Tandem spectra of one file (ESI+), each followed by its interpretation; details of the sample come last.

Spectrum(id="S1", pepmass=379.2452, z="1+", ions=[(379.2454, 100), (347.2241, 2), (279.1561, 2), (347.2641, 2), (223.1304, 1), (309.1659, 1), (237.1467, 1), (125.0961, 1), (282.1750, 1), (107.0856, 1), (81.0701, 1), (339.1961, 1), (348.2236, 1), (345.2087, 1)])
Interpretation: Ion C20H36NaO5+, likely [M+Na]+ of C20H36O5; structure open. A better scan would help confirm this. Confidence 0.72. RT 5.3 min.
Peak assignments: 81.0701: C6H9+; 107.0856: C8H11+; 125.0961: C8H13O+; 223.1304: C11H20NaO3+; 237.1467: C12H22NaO3+; 279.1561: C14H24NaO4+; 309.1659: C15H26NaO5+; 379.2454: C20H36NaO5+ precursor

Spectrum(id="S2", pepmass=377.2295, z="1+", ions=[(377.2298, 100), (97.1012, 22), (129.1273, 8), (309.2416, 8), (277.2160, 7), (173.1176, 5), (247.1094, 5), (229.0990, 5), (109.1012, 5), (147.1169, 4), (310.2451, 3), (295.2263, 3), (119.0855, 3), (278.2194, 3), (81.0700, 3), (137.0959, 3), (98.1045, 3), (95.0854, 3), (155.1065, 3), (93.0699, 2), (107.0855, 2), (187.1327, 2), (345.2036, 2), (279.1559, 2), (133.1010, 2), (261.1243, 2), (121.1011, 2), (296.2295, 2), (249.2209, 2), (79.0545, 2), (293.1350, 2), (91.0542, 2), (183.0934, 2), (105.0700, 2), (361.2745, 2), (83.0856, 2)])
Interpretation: Ion C20H34NaO5+, likely [M+Na]+ of C20H34O5; structure open. Confidence 0.75. RT 5.3 min.
Candidates for C20H34O5 [M+Na]+, with the chance of each: 14% alprostadil, CCCCCC(O)C=CC1C(O)CC(=O)C1CCCCCCC(=O)O; 86% other
Peak assignments: 79.0545: C6H7+; 81.0700: C6H9+; 83.0856: C6H11+; 91.0542: C7H7+; 93.0699: C7H9+; 95.0854: C7H11+; 97.1012: C7H13+; 105.0700: C8H9+; 107.0855: C8H11+; 109.1012: C8H13+; 119.0855: C9H11+; 121.1011: C9H13+; 129.1273: C8H17O+; 133.1010: C10H13+; 137.0959: C9H13O+; 147.1169: C11H15+; 155.1065: C9H15O2+; 173.1176: C9H17O3+; 187.1327: C10H19O3+; 249.2209: C17H29O+; 277.2160: C18H29O2+; 279.1559: C14H24NaO4+; 293.1350: C14H22NaO5+; 295.2263: C18H31O3+; 345.2036: C19H30NaO4+; 377.2298: C20H34NaO5+ precursor

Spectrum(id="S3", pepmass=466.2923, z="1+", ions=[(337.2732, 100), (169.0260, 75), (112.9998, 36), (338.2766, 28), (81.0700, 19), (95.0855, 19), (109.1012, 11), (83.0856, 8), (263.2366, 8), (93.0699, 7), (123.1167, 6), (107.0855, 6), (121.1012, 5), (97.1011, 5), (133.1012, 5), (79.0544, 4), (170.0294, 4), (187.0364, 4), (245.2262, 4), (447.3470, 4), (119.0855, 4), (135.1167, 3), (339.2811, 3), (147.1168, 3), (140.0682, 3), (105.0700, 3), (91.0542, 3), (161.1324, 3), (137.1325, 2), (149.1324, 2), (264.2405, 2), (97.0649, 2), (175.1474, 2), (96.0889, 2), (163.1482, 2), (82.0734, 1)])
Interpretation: Tentatively CCCCCC=CCC=CCCCCCCCC(=O)OCC(O)COP(=O)(O)OC or a related isomer (C22H41O7P, [M+NH4]+). Class: Glycerophospholipids. Confidence 0.51. RT 5.3 min.
Candidates for C22H41O7P [M+NH4]+, with the chance of each: 51% CCCCCC=CCC=CCCCCCCCC(=O)OCC(O)COP(=O)(O)OC; 4% CCCCCC=CCC=CCCCCCCCC(=O)OC(CO)COP(=O)(O)OC (in silico); 45% other
Peak assignments: 79.0544: C6H7+; 81.0700: C6H9+; 83.0856: C6H11+; 93.0699: C7H9+; 95.0855: C7H11+; 97.1011: C7H13+; 107.0855: C8H11+; 109.1012: C8H13+; 112.9998: CH6O4P+; 121.1012: C9H13+; 123.1167: C9H15+; 133.1012: C10H13+; 169.0260: C4H10O5P+; 187.0364: C4H12O6P+; 245.2262: C18H29+; 263.2366: C18H31O+; 337.2732: C21H37O3+

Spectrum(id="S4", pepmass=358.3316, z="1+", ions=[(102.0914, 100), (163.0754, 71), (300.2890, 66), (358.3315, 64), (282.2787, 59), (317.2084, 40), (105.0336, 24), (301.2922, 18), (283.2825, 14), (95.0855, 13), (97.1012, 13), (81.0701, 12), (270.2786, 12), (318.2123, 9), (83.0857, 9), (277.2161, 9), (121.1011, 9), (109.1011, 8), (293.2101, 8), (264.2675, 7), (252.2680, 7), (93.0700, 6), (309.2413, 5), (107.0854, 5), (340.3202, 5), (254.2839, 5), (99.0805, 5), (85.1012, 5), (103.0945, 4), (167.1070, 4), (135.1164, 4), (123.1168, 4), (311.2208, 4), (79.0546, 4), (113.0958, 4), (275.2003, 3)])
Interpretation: Ion C21H44NO3+, likely [M+H]+ of C21H43NO3; structure open. Confidence 0.77. RT 5.3 min.
Peak assignments: 81.0701: C6H9+; 83.0857: C6H11+; 85.1012: C6H13+; 93.0700: C7H9+; 95.0855: C7H11+; 97.1012: C7H13+; 99.0805: C6H11O+; 102.0914: C5H12NO+; 107.0854: C8H11+; 109.1011: C8H13+; 121.1011: C9H13+; 135.1164: C10H15+; 167.1070: C10H15O2+; 252.2680: C17H34N+; 254.2839: C17H36N+; 264.2675: C18H34N+; 270.2786: C17H36NO+; 282.2787: C18H36NO+; 300.2890: C18H38NO2+; 340.3202: C21H42NO2+; 358.3315: C21H44NO3+ precursor

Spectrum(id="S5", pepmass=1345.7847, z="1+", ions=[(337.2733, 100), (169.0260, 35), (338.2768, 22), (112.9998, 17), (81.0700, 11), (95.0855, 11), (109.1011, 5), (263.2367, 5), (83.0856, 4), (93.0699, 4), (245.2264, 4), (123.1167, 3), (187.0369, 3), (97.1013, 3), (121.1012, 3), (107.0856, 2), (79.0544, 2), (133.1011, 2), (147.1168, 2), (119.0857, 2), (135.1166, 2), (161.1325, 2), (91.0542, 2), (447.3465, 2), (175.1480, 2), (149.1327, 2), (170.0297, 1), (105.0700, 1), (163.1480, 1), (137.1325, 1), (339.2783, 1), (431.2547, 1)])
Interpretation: Small ions: 109.1011 C8H13+, 95.0855 C7H11+, 81.0700 C6H9+. RT 5.2 min.

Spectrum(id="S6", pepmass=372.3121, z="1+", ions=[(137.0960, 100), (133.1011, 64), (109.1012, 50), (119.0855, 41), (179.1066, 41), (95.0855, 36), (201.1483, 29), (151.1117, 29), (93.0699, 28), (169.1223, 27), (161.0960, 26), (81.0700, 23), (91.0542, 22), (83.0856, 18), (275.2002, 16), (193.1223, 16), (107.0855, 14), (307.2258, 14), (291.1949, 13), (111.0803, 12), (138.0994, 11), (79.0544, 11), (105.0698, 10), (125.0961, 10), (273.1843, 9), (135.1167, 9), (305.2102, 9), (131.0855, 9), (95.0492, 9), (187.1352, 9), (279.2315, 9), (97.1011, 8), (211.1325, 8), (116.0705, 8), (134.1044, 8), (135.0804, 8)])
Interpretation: Tentative composition C21H42NO4+. Confidence 0.80. RT 5.3 min.
Peak assignments: 79.0544: C6H7+; 81.0700: C6H9+; 83.0856: C6H11+; 91.0542: C7H7+; 93.0699: C7H9+; 95.0492: C6H7O+; 95.0855: C7H11+; 97.1011: C7H13+; 105.0698: C8H9+; 107.0855: C8H11+; 109.1012: C8H13+; 111.0803: C7H11O+; 116.0705: C5H10NO2+; 119.0855: C9H11+; 125.0961: C8H13O+; 131.0855: C10H11+; 133.1011: C10H13+; 135.0804: C9H11O+; 135.1167: C10H15+; 137.0960: C9H13O+; 151.1117: C10H15O+; 161.0960: C11H13O+; 169.1223: C10H17O2+; 179.1066: C11H15O2+; 193.1223: C12H17O2+; 201.1483: C11H21O3+; 279.2315: C18H31O2+

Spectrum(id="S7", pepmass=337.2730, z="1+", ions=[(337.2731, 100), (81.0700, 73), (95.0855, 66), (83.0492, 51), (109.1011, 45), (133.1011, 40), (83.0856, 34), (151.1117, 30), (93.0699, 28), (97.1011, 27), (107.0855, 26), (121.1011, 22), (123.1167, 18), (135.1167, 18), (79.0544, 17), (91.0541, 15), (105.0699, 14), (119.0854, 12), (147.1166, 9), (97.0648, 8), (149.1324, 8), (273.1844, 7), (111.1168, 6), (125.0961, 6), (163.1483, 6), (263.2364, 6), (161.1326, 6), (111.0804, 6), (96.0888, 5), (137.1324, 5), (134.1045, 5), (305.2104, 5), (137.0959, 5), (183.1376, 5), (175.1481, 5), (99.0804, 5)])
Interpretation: A weak lead: MG 18:2, C21H38O4, [M+H-H2O]+. Confidence 0.57. RT 5.3 min.
Peak assignments: 79.0544: C6H7+; 81.0700: C6H9+; 83.0492: C5H7O+; 83.0856: C6H11+; 91.0541: C7H7+; 93.0699: C7H9+; 95.0855: C7H11+; 97.0648: C6H9O+; 97.1011: C7H13+; 99.0804: C6H11O+; 105.0699: C8H9+; 107.0855: C8H11+; 109.1011: C8H13+; 111.0804: C7H11O+; 111.1168: C8H15+; 119.0854: C9H11+; 121.1011: C9H13+; 123.1167: C9H15+; 125.0961: C8H13O+; 133.1011: C10H13+; 135.1167: C10H15+; 137.0959: C9H13O+; 137.1324: C10H17+; 147.1166: C11H15+; 149.1324: C11H17+; 151.1117: C10H15O+; 161.1326: C12H17+; 163.1483: C12H19+; 175.1481: C13H19+; 183.1376: C11H19O2+; 263.2364: C18H31O+; 337.2731: C21H37O3+ precursor

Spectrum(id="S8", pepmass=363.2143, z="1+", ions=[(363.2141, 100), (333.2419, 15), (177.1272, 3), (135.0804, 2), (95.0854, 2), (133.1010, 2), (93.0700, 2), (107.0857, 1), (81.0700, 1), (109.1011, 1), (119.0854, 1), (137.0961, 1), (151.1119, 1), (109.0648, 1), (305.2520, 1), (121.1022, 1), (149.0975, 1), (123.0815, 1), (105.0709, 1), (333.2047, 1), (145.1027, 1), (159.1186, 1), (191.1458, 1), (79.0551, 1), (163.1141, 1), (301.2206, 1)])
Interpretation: Ion C19H32NaO5+, likely [M+Na]+ of C19H32O5; structure open. RT 5.4 min.

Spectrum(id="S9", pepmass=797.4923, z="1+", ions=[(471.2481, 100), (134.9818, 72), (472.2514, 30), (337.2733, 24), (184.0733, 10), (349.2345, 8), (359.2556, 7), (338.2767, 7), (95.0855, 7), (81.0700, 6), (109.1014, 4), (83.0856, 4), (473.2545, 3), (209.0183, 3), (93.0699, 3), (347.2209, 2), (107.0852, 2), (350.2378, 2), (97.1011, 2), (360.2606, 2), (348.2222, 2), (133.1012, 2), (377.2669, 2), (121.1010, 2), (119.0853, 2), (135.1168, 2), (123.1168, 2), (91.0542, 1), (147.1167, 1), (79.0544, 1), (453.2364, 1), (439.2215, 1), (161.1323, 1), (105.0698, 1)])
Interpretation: Tentative composition C36H79O14P2+. Another ion of the same compound would help confirm this. RT 5.2 min.

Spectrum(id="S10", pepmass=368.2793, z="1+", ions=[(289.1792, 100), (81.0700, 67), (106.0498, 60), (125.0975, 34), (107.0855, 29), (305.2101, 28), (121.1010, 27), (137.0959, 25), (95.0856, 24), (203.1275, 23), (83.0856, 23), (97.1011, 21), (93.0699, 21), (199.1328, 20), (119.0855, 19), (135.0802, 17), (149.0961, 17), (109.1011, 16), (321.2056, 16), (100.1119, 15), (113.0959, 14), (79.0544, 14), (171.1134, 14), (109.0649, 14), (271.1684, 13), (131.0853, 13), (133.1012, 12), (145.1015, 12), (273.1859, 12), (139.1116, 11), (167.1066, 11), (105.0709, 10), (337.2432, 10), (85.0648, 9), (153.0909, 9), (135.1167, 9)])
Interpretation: Tentative composition C21H38NO4+. Confidence 0.78. RT 5.3 min.
Peak assignments: 79.0544: C6H7+; 81.0700: C6H9+; 83.0856: C6H11+; 85.0648: C5H9O+; 93.0699: C7H9+; 95.0856: C7H11+; 97.1011: C7H13+; 100.1119: C6H14N+; 106.0498: C3H8NO3+; 107.0855: C8H11+; 109.0649: C7H9O+; 109.1011: C8H13+; 113.0959: C7H13O+; 119.0855: C9H11+; 121.1010: C9H13+; 131.0853: C10H11+; 133.1012: C10H13+; 135.0802: C9H11O+; 135.1167: C10H15+; 137.0959: C9H13O+; 139.1116: C9H15O+; 145.1015: C11H13+; 149.0961: C10H13O+; 153.0909: C9H13O2+; 167.1066: C10H15O2+; 199.1328: C11H19O3+; 203.1275: C10H19O4+; 273.1859: C18H25O2+; 305.2101: C19H29O3+

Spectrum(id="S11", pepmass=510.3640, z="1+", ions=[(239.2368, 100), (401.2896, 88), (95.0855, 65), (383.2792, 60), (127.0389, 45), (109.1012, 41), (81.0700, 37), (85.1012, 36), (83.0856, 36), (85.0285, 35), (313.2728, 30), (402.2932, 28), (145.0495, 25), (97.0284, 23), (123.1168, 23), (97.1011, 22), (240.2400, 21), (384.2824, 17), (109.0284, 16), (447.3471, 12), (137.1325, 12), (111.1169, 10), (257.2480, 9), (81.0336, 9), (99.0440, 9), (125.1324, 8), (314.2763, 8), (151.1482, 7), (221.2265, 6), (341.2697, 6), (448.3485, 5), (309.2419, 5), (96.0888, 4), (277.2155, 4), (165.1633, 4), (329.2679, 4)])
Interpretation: Tentatively CCCCCCCCCCCCCCCC(=O)OCC1OC(OCC(O)CO)C(O)C(O)C1O or a related isomer (C25H48O9, [M+NH4]+). Confidence 0.50. RT 5.3 min.
Candidates for C25H48O9 [M+NH4]+, with the chance of each: 23% CCCCCCCCCCCCCCCC(=O)OCC1OC(OCC(O)CO)C(O)C(O)C1O; 77% other
Peak assignments: 81.0336: C5H5O+; 81.0700: C6H9+; 83.0856: C6H11+; 85.0285: C4H5O2+; 85.1012: C6H13+; 95.0855: C7H11+; 97.0284: C5H5O2+; 97.1011: C7H13+; 99.0440: C5H7O2+; 109.0284: C6H5O2+; 109.1012: C8H13+; 111.1169: C8H15+; 123.1168: C9H15+; 125.1324: C9H17+; 127.0389: C6H7O3+; 137.1325: C10H17+; 145.0495: C6H9O4+; 151.1482: C11H19+; 165.1633: C12H21+; 221.2265: C16H29+; 239.2368: C16H31O+; 257.2480: C16H33O2+; 277.2155: C18H29O2+; 313.2728: C19H37O3+; 329.2679: C19H37O4+; 383.2792: C22H39O5+; 401.2896: C22H41O6+

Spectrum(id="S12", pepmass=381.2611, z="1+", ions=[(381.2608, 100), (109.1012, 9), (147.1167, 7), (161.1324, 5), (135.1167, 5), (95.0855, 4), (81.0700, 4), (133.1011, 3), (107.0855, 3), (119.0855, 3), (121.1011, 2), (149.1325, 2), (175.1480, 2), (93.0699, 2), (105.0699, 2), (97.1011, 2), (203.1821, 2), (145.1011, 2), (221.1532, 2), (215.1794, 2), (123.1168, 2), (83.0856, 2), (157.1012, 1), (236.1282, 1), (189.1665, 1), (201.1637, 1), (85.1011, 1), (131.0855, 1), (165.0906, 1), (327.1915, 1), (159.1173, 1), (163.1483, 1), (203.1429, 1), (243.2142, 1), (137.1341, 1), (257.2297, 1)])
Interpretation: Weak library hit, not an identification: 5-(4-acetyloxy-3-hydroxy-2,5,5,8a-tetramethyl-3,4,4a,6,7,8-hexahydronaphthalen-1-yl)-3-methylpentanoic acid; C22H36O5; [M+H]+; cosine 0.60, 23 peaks. Small ions: 163.1483 C12H19+, 161.1324 C12H17+, 159.1173 C12H15+, 157.1012 C12H13+, 149.1325 C11H17+, 147.1167 C11H15+, 145.1011 C11H13+, 135.1167 C10H15+, 133.1011 C10H13+, 131.0855 C10H11+, 123.1168 C9H15+, 121.1011 C9H13+, 119.0855 C9H11+, 109.1012 C8H13+, 107.0855 C8H11+, 105.0699 C8H9+, 97.1011 C7H13+, 95.0855 C7H11+, 93.0699 C7H9+, 85.1011 C6H13+, 83.0856 C6H11+, 81.0700 C6H9+. RT 5.4 min.

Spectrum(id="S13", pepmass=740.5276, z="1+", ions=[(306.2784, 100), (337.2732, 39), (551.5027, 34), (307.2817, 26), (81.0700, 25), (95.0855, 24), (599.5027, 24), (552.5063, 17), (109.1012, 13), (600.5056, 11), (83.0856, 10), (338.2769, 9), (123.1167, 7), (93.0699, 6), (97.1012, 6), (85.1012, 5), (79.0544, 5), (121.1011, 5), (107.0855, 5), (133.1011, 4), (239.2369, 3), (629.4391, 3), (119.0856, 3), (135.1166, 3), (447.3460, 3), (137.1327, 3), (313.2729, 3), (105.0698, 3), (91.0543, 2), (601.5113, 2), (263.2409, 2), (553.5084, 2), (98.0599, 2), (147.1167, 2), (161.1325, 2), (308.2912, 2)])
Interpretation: Small ions: 123.1167 C9H15+, 109.1012 C8H13+, 97.1012 C7H13+, 95.0855 C7H11+, 93.0699 C7H9+, 85.1012 C6H13+, 83.0856 C6H11+, 81.0700 C6H9+, 79.0544 C6H7+. RT 5.3 min.

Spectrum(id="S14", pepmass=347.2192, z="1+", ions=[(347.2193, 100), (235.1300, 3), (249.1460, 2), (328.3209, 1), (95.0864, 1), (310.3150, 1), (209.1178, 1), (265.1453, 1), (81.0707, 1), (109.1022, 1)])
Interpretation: Ion C19H32NaO4+, likely [M+Na]+ of C19H32O4; structure open. Confidence 0.80. RT 5.2 min.
Peak assignments: 81.0707: C6H9+; 95.0864: C7H11+; 209.1178: C12H17O3+; 235.1300: C12H20NaO3+; 249.1460: C13H22NaO3+; 347.2193: C19H32NaO4+ precursor

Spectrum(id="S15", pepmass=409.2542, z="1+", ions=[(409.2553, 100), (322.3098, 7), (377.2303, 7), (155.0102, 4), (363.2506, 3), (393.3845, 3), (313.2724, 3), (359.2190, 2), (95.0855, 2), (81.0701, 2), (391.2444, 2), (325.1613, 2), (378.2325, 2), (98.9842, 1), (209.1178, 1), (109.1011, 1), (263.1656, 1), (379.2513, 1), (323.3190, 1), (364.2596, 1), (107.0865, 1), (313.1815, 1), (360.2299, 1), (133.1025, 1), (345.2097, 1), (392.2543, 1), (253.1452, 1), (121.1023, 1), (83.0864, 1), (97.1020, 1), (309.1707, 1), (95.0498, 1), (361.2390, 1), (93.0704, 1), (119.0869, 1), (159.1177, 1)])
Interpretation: Tentative composition C21H38NaO6+. A better scan would help confirm this. Confidence 0.57. RT 5.3 min.
Peak assignments: 81.0701: C6H9+; 83.0864: C6H11+; 93.0704: C7H9+; 95.0498: C6H7O+; 95.0855: C7H11+; 97.1020: C7H13+; 109.1011: C8H13+; 159.1177: C12H15+; 209.1178: C12H17O3+; 313.2724: C19H37O3+; 325.1613: C15H26NaO6+; 363.2506: C20H36NaO4+; 377.2303: C20H34NaO5+; 391.2444: C21H36NaO5+; 409.2553: C21H38NaO6+ precursor

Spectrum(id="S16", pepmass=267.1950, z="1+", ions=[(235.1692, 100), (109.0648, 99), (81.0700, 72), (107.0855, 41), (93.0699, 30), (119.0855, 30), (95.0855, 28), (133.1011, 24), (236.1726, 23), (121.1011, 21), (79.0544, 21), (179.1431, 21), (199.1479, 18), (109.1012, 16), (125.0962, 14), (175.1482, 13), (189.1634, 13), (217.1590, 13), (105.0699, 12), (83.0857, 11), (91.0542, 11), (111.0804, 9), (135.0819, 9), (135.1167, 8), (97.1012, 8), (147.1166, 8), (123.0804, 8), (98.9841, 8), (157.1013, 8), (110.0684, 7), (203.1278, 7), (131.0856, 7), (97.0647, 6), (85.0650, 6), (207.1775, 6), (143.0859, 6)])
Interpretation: A weak lead: FA 15:3;O methyl ester, C16H26O3, [M+H]+. Confidence 0.57. RT 5.3 min.
Peak assignments: 79.0544: C6H7+; 81.0700: C6H9+; 83.0857: C6H11+; 85.0650: C5H9O+; 91.0542: C7H7+; 93.0699: C7H9+; 95.0855: C7H11+; 97.0647: C6H9O+; 97.1012: C7H13+; 105.0699: C8H9+; 107.0855: C8H11+; 109.0648: C7H9O+; 109.1012: C8H13+; 111.0804: C7H11O+; 119.0855: C9H11+; 121.1011: C9H13+; 123.0804: C8H11O+; 125.0962: C8H13O+; 131.0856: C10H11+; 133.1011: C10H13+; 135.1167: C10H15+; 143.0859: C11H11+; 147.1166: C11H15+; 175.1482: C13H19+; 179.1431: C12H19O+; 189.1634: C14H21+; 199.1479: C15H19+; 217.1590: C15H21O+; 235.1692: C15H23O2+

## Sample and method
Source: Zea mays
MS platform: Q-Exactive
Preparation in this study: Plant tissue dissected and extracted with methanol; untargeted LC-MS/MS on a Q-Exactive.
Treatment: untreated control
Material: corn plant tissue
Extract: methanol
Study: Corn-Bacillus Interaction V
Repository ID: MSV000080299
